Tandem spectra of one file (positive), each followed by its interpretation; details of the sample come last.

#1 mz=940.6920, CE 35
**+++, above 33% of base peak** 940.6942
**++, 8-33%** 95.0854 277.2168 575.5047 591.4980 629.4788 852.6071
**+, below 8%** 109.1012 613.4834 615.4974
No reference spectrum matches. Formula: undetermined. By mass alone: 109.1012 C8H13+, 95.0854 C7H11+. The spectrum may be mixed. RT 425 s.

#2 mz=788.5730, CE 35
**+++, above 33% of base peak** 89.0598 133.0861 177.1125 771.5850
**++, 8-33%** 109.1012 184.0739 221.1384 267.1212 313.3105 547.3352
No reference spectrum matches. Formula: undetermined. By mass alone: 109.1012 C8H13+, 89.0598 C4H9O2+. RT 427 s.

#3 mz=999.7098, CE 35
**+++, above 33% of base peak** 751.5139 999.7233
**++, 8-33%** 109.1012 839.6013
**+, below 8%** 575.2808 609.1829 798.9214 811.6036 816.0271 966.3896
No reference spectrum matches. Formula: undetermined. By mass alone: 109.1012 C8H13+. RT 426 s.

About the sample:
Species: Homo sapiens
Mass spectrometer: Obitrap ID-X Tribrid
Run details: method: reversed-phase C18, positive ESI, lipidomics; clinical group: deceased body donor; time: 2-10 days (fresh, pre-placement); decomposition stage: Fresh; material: tibial bone
Data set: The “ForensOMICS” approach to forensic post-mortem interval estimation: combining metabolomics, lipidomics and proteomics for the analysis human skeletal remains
